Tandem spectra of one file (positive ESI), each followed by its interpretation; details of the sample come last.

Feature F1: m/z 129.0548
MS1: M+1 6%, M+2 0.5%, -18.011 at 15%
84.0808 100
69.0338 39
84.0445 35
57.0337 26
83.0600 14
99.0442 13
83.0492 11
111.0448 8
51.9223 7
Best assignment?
Neutral losses: CH2O to 99.0442, CH2O2 to 83.0492, C2H4O2 to 69.0338. Low-mass fragments fit 99.0442 C5H7O2+, 84.0445 C4H6NO+, 83.0600 C4H7N2+, 83.0492 C5H7O+, 69.0338 C4H5O+, 57.0337 C3H5O+. No formula scored well. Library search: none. RT 0.8 min. Energy setting: 32.

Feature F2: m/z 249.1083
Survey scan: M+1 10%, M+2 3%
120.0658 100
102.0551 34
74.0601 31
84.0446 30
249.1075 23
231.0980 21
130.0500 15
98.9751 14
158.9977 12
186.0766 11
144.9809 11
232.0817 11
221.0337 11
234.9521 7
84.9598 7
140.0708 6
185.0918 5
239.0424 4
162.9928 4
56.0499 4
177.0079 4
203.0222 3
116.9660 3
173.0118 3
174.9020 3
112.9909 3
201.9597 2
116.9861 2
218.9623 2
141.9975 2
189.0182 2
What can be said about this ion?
[M+H]+ of C9H16N2O6, probably gamma-glutamylthreonine, CC(O)C(NC(=O)CCC(N)C(=O)O)C(=O)O. RT 0.8 min. Energy setting: 32.
Assigned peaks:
- 56.0499: C3H6N+ (loss of C6H11NO6)
- 74.0601: C3H8NO+ (loss of C6H9NO5)
- 84.0446: C4H6NO+ (loss of C5H11NO5)
- 102.0551: C4H8NO2+ from *CCC(N)C(=O)O
- 120.0658: C4H10NO3+ from *NC(C(=O)O)C(C)O
- 130.0500: C5H8NO3+ from *C(=O)CCC(N)C(=O)O
- 140.0708: C7H10NO2+ (loss of C2H7NO4)
- 185.0918: C8H13N2O3+ (loss of CH2O2 + H2O)
- 186.0766: C8H12NO4+ (loss of CH5NO2)
- 231.0980: C9H15N2O5+ (loss of H2O)
- 232.0817: C9H14NO6+ (loss of NH3)
- 249.1075: precursor
Structure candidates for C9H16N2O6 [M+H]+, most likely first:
- gamma-glutamylthreonine, CC(O)C(NC(=O)CCC(N)C(=O)O)C(=O)O 0.75
- none of these 0.25

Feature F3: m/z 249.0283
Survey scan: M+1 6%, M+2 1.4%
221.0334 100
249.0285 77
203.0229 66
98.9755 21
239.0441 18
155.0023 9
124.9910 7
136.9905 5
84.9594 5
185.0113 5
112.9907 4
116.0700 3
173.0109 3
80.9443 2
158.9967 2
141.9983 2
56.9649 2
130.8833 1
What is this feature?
Likely calcium adduct ion: CaC7H13O7+. RT 0.8 min. Energy setting: 32.

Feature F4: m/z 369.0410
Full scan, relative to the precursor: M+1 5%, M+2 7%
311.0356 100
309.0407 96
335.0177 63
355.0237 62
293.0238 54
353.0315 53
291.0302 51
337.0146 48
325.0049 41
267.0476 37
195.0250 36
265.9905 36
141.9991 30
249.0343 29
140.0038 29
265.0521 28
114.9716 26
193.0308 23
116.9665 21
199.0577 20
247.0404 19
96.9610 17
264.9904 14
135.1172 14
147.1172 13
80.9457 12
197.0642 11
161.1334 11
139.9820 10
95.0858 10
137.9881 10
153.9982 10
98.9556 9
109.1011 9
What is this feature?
Neutral losses: CH4O to 337.0146. Low-mass fragments fit 147.1172 C11H15+, 135.1172 C10H15+, 109.1011 C8H13+, 95.0858 C7H11+. No formula scored well. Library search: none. RT 0.8 min. Energy setting: 32.

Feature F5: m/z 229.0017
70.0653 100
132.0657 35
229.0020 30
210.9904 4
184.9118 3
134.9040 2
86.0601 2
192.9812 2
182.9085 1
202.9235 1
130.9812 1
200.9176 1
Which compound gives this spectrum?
Likely inorganic or metal-containing ion. This scan alone may not settle the call. The spectrum may be mixed. RT 0.8 min. Energy setting: 32.

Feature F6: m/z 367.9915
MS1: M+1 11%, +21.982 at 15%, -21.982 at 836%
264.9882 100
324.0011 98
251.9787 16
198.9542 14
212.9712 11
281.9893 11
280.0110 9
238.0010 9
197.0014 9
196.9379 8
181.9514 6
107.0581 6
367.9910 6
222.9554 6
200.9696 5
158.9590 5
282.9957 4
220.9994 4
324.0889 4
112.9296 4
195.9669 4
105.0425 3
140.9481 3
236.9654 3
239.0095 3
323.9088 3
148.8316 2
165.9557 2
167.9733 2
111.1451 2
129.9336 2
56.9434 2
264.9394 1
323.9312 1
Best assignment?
Likely iron adduct ion: FeC9H14NO11+. RT 0.8 min. Energy setting: 32.

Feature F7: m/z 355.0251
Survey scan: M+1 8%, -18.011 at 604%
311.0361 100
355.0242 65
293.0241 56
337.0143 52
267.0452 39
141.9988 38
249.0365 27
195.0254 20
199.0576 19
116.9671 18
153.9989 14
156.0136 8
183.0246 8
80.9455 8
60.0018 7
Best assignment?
Neutral losses: H2O to 337.0143, CO2 to 311.0361. No formula scored well. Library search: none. RT 0.8 min. Energy setting: 32.

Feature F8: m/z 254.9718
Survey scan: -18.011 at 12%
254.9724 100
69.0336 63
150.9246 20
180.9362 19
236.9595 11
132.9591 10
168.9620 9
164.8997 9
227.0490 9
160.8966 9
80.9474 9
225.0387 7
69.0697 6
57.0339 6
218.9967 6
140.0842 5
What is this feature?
Ranked ion formulas (unconfirmed): C6H8O7PS+, score 0.09. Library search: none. RT 0.8 min. Energy setting: 32.

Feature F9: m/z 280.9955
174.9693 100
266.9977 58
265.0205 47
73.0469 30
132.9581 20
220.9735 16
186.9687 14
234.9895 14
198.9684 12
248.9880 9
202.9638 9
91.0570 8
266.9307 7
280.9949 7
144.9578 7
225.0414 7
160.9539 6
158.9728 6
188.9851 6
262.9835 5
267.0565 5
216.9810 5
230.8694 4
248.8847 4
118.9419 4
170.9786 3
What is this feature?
No formula scored well. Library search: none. The spectrum may be mixed. RT 0.8 min. Energy setting: 32.

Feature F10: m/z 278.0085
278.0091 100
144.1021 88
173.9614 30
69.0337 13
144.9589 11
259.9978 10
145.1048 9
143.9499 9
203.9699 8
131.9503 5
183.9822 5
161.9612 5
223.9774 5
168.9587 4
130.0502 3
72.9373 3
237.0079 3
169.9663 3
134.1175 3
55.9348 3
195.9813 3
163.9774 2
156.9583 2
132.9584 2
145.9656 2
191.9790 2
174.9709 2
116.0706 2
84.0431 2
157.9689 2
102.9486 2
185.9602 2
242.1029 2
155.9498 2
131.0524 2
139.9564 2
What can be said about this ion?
Likely iron adduct ion: FeC8H14O7+. RT 0.8 min. Energy setting: 32.

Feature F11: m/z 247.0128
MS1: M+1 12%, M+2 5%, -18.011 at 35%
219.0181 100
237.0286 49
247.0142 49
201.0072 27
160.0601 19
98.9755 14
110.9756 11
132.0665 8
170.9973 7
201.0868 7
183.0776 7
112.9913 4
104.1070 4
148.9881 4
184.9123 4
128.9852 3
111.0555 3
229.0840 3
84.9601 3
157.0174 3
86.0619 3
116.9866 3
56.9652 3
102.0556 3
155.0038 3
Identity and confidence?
Neutral losses: CO to 219.0181, CH2O2 to 201.0072. No formula scored well. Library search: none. RT 0.8 min. Energy setting: 32.

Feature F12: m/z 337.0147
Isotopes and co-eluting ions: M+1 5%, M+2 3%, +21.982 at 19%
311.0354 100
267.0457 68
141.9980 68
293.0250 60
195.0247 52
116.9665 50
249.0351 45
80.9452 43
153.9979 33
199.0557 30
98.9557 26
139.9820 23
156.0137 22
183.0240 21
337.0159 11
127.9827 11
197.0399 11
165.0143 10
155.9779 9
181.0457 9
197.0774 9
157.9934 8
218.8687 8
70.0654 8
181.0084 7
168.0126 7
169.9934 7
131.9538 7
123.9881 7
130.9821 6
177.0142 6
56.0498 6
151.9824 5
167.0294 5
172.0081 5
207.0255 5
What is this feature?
Neutral losses: CO2 to 293.0250. Low-mass fragments fit 70.0654 C4H8N+, 56.0498 C3H6N+. No formula scored well. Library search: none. RT 0.8 min. Energy setting: 32.

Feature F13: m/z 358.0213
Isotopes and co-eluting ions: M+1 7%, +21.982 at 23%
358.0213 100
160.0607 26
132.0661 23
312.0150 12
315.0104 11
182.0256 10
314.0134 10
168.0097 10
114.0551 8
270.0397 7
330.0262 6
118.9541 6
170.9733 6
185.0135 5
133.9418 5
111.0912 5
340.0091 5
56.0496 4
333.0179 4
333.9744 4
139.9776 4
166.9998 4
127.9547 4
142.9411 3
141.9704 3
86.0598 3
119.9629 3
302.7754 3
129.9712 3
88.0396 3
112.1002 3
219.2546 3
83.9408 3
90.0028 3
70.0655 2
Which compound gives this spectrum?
Neutral losses: CO to 330.0262, CH2O2 to 312.0150. Low-mass fragments fit 132.0661 C5H10NO3+, 114.0551 C5H8NO2+, 111.0912 C6H11N2+, 88.0396 C3H6NO2+, 86.0598 C4H8NO+, 70.0655 C4H8N+, 56.0496 C3H6N+. Ranked ion formulas (unconfirmed): C8H14N3O9P2+, score 0.27. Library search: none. RT 0.8 min. Energy setting: 32.

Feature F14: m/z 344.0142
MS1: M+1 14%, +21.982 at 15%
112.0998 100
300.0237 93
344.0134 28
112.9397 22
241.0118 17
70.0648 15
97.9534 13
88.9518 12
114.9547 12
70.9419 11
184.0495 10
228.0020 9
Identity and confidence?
Neutral losses: CO2 to 300.0237. Low-mass fragments fit 70.0648 C4H8N+. No formula scored well. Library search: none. RT 0.8 min. Energy setting: 32.

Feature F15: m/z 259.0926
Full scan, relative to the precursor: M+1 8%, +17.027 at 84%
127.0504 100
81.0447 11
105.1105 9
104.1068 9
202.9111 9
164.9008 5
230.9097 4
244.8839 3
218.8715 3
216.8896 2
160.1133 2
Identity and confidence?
Composition C10H15N2O6+; not identified further. This scan alone may not settle the call. RT 0.8 min. Energy setting: 32.
Assigned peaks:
- 81.0447: C4H5N2+ (loss of C6H10O6)
- 127.0504: C5H7N2O2+ (loss of C5H8O4)

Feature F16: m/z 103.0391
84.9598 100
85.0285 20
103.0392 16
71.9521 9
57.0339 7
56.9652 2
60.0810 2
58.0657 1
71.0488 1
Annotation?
C4H7O3+; most likely C4H6O3 as [M+H]+. No structure assigned. Much of the strong signal is not assigned to this ion. The spectrum may be mixed. RT 0.8 min. Energy setting: 32.

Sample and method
Organism: Homo sapiens
Instrument: Thermo Q Exactive HF-X Orbitrap
Preparation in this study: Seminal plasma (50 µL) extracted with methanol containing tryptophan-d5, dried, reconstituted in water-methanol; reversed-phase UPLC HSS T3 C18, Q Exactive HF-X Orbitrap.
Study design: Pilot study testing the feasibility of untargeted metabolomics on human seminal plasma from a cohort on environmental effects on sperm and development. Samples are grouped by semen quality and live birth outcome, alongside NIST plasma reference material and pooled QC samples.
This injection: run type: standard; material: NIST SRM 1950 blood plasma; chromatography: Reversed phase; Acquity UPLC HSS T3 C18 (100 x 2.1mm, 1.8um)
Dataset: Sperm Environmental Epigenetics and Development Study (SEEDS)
